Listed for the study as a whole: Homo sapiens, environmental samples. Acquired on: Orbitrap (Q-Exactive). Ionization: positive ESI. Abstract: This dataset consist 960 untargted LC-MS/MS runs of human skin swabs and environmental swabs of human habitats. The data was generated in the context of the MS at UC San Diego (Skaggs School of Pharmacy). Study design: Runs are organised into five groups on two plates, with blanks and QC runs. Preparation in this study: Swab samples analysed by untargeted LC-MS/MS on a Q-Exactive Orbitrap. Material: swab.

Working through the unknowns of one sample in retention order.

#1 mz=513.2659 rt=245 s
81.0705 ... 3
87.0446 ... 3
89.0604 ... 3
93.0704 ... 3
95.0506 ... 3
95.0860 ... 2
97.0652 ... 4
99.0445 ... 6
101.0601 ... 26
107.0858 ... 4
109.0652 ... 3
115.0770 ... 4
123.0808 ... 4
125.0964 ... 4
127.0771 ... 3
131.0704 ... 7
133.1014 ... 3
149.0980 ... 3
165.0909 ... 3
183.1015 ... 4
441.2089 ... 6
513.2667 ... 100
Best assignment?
Tentatively O=C(CCCCC(=O)OCCCCOC(=O)CCCCC(=O)OCCCCO)OCCCCO (C24H42O10, [M+Na]+). Class: Carboxylic acids and derivatives. Another ion of the same compound would help confirm this.
Peak formulas, by exact mass: 81.0705 = C6H9+ | 87.0446 = C4H7O2+ | 89.0604 = C4H9O2+ | 93.0704 = C7H9+ | 95.0860 = C7H11+ | 97.0652 = C6H9O+ | 99.0445 = C5H7O2+ | 101.0601 = C5H9O2+ | 107.0858 = C8H11+ | 109.0652 = C7H9O+ | 131.0704 = C6H11O3+ | 133.1014 = C10H13+ | 165.0909 = C10H13O2+ | 183.1015 = C10H15O3+ | 441.2089 = C20H34NaO9+ | 513.2667 = C24H42NaO10+ (precursor)

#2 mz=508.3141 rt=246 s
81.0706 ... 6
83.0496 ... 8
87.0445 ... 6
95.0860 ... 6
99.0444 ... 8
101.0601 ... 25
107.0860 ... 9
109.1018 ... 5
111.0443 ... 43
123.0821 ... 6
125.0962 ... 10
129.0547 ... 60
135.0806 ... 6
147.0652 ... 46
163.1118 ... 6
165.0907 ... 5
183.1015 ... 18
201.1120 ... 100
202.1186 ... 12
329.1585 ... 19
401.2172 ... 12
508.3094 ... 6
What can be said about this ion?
Likely O=C(CCCCC(=O)OCCCCOC(=O)CCCCC(=O)OCCCCO)OCCCCO (C24H42O10, [M+NH4]+). Class: Carboxylic acids and derivatives.
Structure candidates for C24H42O10 [M+NH4]+, most likely first: O=C(CCCCC(=O)OCCCCOC(=O)CCCCC(=O)OCCCCO)OCCCCO (74%) | something else (26%)
Peak formulas, by exact mass: 81.0706 = C6H9+ | 83.0496 = C5H7O+ | 87.0445 = C4H7O2+ | 95.0860 = C7H11+ | 99.0444 = C5H7O2+ | 101.0601 = C5H9O2+ | 107.0860 = C8H11+ | 109.1018 = C8H13+ | 111.0443 = C6H7O2+ | 129.0547 = C6H9O3+ | 147.0652 = C6H11O4+ | 163.1118 = C11H15O+ | 165.0907 = C10H13O2+ | 183.1015 = C10H15O3+ | 201.1120 = C10H17O4+ | 508.3094 = C24H46NO10+ (precursor)

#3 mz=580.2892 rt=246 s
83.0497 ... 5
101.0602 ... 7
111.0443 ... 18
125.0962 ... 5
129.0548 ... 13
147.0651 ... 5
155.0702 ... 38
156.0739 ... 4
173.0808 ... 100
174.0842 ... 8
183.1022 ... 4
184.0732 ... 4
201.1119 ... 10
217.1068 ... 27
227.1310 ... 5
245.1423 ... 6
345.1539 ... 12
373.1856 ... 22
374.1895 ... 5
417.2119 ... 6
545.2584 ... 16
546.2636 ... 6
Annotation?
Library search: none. No confident formula. Low-mass fragments fit 155.0702 C8H11O3+, 129.0548 C6H9O3+, 111.0443 C6H7O2+, 101.0602 C5H9O2+.

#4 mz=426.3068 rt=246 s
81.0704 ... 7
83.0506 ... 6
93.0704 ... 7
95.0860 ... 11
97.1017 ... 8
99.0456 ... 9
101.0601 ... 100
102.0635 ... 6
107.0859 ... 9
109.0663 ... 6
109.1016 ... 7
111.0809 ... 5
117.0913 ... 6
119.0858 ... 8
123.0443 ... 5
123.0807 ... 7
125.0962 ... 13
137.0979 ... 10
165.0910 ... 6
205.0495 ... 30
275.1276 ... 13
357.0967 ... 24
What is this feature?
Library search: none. No confident formula. Low-mass fragments fit 123.0443 C7H7O2+, 119.0858 C9H11+, 117.0913 C6H13O2+, 111.0809 C7H11O+, 109.1016 C8H13+, 107.0859 C8H11+, 101.0601 C5H9O2+, 97.1017 C7H13+, 95.0860 C7H11+, 93.0704 C7H9+, 81.0704 C6H9+.

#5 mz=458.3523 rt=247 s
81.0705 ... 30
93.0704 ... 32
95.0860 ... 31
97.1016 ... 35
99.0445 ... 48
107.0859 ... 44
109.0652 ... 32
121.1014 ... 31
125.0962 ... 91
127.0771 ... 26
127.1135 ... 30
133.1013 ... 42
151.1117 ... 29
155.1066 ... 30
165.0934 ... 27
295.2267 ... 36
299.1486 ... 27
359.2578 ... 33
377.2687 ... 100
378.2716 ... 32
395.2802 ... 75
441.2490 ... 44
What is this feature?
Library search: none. No confident formula. Low-mass fragments fit 155.1066 C9H15O2+, 151.1117 C10H15O+, 133.1013 C10H13+, 121.1014 C9H13+, 109.0652 C7H9O+, 107.0859 C8H11+, 99.0445 C5H7O2+, 97.1016 C7H13+, 95.0860 C7H11+, 93.0704 C7H9+, 81.0705 C6H9+.

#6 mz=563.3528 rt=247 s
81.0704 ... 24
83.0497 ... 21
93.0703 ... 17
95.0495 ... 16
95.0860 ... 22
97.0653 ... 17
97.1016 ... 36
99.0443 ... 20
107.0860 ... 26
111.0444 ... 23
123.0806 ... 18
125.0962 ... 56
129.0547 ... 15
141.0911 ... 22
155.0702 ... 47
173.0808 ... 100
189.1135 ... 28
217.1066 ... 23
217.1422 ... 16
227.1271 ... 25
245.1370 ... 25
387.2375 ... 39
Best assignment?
Ion formula probably C30H52NaO8+. Another ion of the same compound would help confirm this.
Peak formulas, by exact mass: 81.0704 = C6H9+ | 83.0497 = C5H7O+ | 93.0703 = C7H9+ | 95.0495 = C6H7O+ | 95.0860 = C7H11+ | 97.0653 = C6H9O+ | 97.1016 = C7H13+ | 99.0443 = C5H7O2+ | 107.0860 = C8H11+ | 111.0444 = C6H7O2+ | 129.0547 = C6H9O3+ | 141.0911 = C8H13O2+ | 155.0702 = C8H11O3+ | 173.0808 = C8H13O4+ | 217.1066 = C10H17O5+ | 227.1271 = C12H19O4+ | 245.1370 = C10H22NaO5+ | 387.2375 = C20H35O7+

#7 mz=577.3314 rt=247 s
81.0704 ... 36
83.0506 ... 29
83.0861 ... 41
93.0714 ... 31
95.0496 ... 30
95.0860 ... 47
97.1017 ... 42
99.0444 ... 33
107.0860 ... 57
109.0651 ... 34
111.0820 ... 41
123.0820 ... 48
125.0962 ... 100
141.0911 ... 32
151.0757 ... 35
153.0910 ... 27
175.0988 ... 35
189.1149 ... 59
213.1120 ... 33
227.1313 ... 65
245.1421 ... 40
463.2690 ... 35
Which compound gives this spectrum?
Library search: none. No confident formula. Low-mass fragments fit 141.0911 C8H13O2+, 109.0651 C7H9O+, 107.0860 C8H11+, 99.0444 C5H7O2+, 97.1017 C7H13+, 95.0860 C7H11+, 95.0496 C6H7O+, 83.0861 C6H11+, 81.0704 C6H9+.

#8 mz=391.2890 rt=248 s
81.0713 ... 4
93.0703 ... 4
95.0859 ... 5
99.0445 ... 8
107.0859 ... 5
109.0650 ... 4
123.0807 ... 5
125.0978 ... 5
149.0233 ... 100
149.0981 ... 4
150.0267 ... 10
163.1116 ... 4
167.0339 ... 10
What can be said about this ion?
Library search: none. No confident formula. Low-mass fragments fit 107.0859 C8H11+, 99.0445 C5H7O2+, 95.0859 C7H11+.

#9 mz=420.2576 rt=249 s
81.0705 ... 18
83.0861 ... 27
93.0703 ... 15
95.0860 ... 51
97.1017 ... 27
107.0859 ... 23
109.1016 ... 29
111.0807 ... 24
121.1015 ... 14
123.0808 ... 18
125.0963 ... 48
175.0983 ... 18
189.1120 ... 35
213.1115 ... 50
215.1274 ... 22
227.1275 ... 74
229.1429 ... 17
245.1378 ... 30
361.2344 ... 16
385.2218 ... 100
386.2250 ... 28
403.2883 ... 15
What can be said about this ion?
Ion formula probably C20H38NO8+.
Peak formulas, by exact mass: 81.0705 = C6H9+ | 83.0861 = C6H11+ | 93.0703 = C7H9+ | 95.0860 = C7H11+ | 97.1017 = C7H13+ | 107.0859 = C8H11+ | 109.1016 = C8H13+ | 111.0807 = C7H11O+ | 121.1015 = C9H13+ | 189.1120 = C9H17O4+ | 213.1115 = C11H17O4+ | 215.1274 = C11H19O4+ | 227.1275 = C12H19O4+ | 229.1429 = C12H21O4+ | 245.1378 = C12H21O5+ | 385.2218 = C20H33O7+

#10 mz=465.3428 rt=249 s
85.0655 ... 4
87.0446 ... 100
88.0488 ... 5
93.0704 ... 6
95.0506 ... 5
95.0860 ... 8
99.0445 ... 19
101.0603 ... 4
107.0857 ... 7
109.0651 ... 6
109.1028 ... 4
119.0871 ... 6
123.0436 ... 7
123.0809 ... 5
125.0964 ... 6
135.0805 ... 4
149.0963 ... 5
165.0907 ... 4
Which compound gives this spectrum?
Ion formula probably C24H49O8+. Another ion of the same compound would help confirm this.
Peak formulas, by exact mass: 85.0655 = C5H9O+ | 87.0446 = C4H7O2+ | 93.0704 = C7H9+ | 95.0860 = C7H11+ | 99.0445 = C5H7O2+ | 101.0603 = C5H9O2+ | 107.0857 = C8H11+ | 109.0651 = C7H9O+ | 123.0436 = C7H7O2+ | 149.0963 = C10H13O+ | 165.0907 = C10H13O2+

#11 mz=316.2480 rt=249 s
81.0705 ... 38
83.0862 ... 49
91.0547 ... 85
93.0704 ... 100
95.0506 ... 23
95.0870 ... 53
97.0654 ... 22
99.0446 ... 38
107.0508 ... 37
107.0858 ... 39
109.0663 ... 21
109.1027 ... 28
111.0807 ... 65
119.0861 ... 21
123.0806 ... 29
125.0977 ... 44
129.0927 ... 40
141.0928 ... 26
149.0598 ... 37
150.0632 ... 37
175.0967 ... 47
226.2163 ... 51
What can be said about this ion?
Ion formula probably C17H34NO4+.
Peak formulas, by exact mass: 81.0705 = C6H9+ | 83.0862 = C6H11+ | 91.0547 = C7H7+ | 93.0704 = C7H9+ | 97.0654 = C6H9O+ | 99.0446 = C5H7O2+ | 107.0858 = C8H11+ | 111.0807 = C7H11O+ | 119.0861 = C9H11+ | 149.0598 = C9H9O2+ | 175.0967 = C8H15O4+ | 226.2163 = C14H28NO+

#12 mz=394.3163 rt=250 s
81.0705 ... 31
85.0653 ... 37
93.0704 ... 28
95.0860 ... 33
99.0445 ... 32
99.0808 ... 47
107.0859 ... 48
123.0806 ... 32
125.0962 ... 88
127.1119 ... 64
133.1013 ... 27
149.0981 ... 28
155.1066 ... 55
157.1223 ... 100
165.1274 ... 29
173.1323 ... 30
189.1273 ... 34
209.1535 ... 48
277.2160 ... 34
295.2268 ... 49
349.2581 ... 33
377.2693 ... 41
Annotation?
Ion formula probably C20H44NO6+. The call may need more than this one scan.
Peak formulas, by exact mass: 81.0705 = C6H9+ | 85.0653 = C5H9O+ | 93.0704 = C7H9+ | 95.0860 = C7H11+ | 99.0445 = C5H7O2+ | 99.0808 = C6H11O+ | 107.0859 = C8H11+ | 127.1119 = C8H15O+ | 133.1013 = C10H13+ | 155.1066 = C9H15O2+ | 157.1223 = C9H17O2+ | 165.1274 = C11H17O+ | 173.1323 = C13H17+ | 189.1273 = C13H17O+ | 209.1535 = C13H21O2+ | 277.2160 = C18H29O2+ | 295.2268 = C18H31O3+ | 349.2581 = C18H37O6+

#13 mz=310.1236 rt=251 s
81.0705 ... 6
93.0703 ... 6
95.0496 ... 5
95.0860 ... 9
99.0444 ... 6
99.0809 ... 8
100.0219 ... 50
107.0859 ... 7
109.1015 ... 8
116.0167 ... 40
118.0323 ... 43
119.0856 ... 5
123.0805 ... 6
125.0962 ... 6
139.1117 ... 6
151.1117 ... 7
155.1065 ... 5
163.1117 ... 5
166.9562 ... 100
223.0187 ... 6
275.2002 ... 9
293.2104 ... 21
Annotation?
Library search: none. No confident formula. Low-mass fragments fit 151.1117 C10H15O+, 139.1117 C9H15O+, 109.1015 C8H13+, 107.0859 C8H11+, 99.0809 C6H11O+, 99.0444 C5H7O2+, 95.0860 C7H11+, 93.0703 C7H9+, 81.0705 C6H9+.

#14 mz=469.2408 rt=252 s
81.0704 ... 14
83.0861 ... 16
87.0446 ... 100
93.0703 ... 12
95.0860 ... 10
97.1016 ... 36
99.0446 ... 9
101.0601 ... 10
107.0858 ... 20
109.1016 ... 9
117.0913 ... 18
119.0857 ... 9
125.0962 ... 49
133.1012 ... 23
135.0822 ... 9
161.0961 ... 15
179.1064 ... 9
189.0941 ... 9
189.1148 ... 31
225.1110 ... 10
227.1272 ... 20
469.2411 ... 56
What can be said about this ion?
Ion C22H38NaO9+, likely [M+Na]+ of C22H38O9; structure open. A better scan would help confirm this.
Peak formulas, by exact mass: 81.0704 = C6H9+ | 83.0861 = C6H11+ | 87.0446 = C4H7O2+ | 93.0703 = C7H9+ | 95.0860 = C7H11+ | 97.1016 = C7H13+ | 99.0446 = C5H7O2+ | 101.0601 = C5H9O2+ | 107.0858 = C8H11+ | 109.1016 = C8H13+ | 117.0913 = C6H13O2+ | 119.0857 = C9H11+ | 133.1012 = C10H13+ | 161.0961 = C11H13O+ | 179.1064 = C11H15O2+ | 227.1272 = C12H19O4+ | 469.2411 = C22H38NaO9+ (precursor)

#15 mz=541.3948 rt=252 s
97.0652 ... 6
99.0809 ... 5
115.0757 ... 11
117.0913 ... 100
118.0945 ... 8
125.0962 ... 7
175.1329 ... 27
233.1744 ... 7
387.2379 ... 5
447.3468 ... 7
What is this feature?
Tentatively PPG (9), CC(O)COC(C)COC(C)COC(C)COC(C)COC(C)COC(C)COC(C)COC(C)CO (C27H56O10, [M+H]+). Class: Organooxygen compounds.
Structure candidates for C27H56O10 [M+H]+, most likely first: PPG (9), CC(O)COC(C)COC(C)COC(C)COC(C)COC(C)COC(C)COC(C)COC(C)CO (65%) | something else (35%)
Peak formulas, by exact mass: 97.0652 = C6H9O+ | 99.0809 = C6H11O+ | 115.0757 = C6H11O2+ | 117.0913 = C6H13O2+ | 175.1329 = C9H19O3+ | 233.1744 = C12H25O4+

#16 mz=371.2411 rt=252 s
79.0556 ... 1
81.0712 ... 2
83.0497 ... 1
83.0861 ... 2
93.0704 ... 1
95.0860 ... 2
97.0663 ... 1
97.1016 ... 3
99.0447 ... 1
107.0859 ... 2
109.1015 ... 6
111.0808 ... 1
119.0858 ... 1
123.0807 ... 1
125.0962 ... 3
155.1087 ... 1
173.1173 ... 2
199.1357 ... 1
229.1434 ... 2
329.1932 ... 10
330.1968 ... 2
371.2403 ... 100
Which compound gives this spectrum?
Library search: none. No confident formula. Precursor loses C3H6 to 329.1932. Low-mass fragments fit 173.1173 C9H17O3+, 119.0858 C9H11+, 111.0808 C7H11O+, 109.1015 C8H13+, 107.0859 C8H11+, 99.0447 C5H7O2+, 97.1016 C7H13+, 95.0860 C7H11+, 93.0704 C7H9+, 83.0861 C6H11+, 83.0497 C5H7O+.

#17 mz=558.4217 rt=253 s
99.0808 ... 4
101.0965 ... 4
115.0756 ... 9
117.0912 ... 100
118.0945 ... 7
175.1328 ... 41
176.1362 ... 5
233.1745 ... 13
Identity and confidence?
Tentatively PPG (9), CC(O)COC(C)COC(C)COC(C)COC(C)COC(C)COC(C)COC(C)COC(C)CO (C27H56O10, [M+NH4]+). Class: Organooxygen compounds.
Structure candidates for C27H56O10 [M+NH4]+, most likely first: PPG (9), CC(O)COC(C)COC(C)COC(C)COC(C)COC(C)COC(C)COC(C)COC(C)CO (67%) | something else (33%)
Peak formulas, by exact mass: 99.0808 = C6H11O+ | 101.0965 = C6H13O+ | 115.0756 = C6H11O2+ | 117.0912 = C6H13O2+ | 175.1328 = C9H19O3+ | 233.1745 = C12H25O4+

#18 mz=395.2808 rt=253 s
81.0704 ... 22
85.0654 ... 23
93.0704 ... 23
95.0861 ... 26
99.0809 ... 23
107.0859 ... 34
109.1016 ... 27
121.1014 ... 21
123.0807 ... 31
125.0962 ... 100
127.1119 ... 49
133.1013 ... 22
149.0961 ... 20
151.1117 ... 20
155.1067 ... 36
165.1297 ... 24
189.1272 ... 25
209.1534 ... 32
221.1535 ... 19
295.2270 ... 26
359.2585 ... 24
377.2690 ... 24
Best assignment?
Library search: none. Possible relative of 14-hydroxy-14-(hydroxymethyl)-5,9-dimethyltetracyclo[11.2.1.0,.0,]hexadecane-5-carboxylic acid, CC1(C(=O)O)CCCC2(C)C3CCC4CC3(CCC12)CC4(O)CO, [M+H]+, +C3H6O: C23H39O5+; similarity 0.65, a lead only. Formula candidates: C23H39O5+, score 0.78. If C23H39O5+: peaks explained: 377.2690 C23H37O4+, 359.2585 C23H35O3+, 295.2270 C18H31O3+, 221.1535 C14H21O2+, 209.1534 C13H21O2+, 189.1272 C13H17O+, 155.1067 C9H15O2+, 151.1117 C10H15O+, 149.0961 C10H13O+, 133.1013 C10H13+, 127.1119 C8H15O+, 121.1014 C9H13+, 109.1016 C8H13+, 107.0859 C8H11+, 99.0809 C6H11O+, 95.0861 C7H11+, 93.0704 C7H9+, 85.0654 C5H9O+, 81.0704 C6H9+.

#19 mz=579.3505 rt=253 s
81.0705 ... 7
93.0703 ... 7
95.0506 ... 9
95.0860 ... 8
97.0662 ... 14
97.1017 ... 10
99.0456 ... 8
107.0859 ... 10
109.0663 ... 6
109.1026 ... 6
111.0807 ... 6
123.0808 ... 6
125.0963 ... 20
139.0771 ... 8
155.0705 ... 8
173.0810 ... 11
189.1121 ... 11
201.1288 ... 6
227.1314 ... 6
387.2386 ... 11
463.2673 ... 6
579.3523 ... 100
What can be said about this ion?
Ion formula probably C32H51O9+. A better scan would help confirm this.

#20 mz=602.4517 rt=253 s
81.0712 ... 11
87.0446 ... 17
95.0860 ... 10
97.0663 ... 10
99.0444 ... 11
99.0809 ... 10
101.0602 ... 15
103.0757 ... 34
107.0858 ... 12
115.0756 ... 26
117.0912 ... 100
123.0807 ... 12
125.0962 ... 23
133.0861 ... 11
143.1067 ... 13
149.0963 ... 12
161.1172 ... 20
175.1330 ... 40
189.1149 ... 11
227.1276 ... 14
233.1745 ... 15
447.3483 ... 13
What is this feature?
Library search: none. Formula candidates: C35H60N3O5+, score 0.10. Low-mass fragments fit 161.1172 C8H17O3+, 149.0963 C10H13O+, 143.1067 C8H15O2+, 133.0861 C6H13O3+, 117.0912 C6H13O2+, 115.0756 C6H11O2+, 107.0858 C8H11+, 103.0757 C5H11O2+, 101.0602 C5H9O2+, 99.0809 C6H11O+, 99.0444 C5H7O2+, 95.0860 C7H11+, 87.0446 C4H7O2+.

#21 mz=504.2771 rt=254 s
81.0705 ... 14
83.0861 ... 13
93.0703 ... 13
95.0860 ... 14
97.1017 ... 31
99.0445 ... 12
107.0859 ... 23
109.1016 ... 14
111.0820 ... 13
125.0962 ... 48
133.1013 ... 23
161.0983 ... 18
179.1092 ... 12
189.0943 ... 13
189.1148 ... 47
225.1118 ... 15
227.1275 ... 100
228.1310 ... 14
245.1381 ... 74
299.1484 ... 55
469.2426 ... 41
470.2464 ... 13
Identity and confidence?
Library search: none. No confident formula. Low-mass fragments fit 133.1013 C10H13+, 109.1016 C8H13+, 107.0859 C8H11+, 99.0445 C5H7O2+, 97.1017 C7H13+, 95.0860 C7H11+, 93.0703 C7H9+, 83.0861 C6H11+, 81.0705 C6H9+.

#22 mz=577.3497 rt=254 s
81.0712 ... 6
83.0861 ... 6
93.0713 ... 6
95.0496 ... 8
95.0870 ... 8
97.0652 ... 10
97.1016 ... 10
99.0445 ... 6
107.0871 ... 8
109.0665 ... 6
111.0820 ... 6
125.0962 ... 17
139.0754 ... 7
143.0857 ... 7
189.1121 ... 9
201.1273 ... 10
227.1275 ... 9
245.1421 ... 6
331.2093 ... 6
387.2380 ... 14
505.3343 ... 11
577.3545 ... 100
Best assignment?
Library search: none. No confident formula. Low-mass fragments fit 143.0857 C11H11+, 99.0445 C5H7O2+, 97.1016 C7H13+, 97.0652 C6H9O+, 95.0496 C6H7O+, 83.0861 C6H11+.
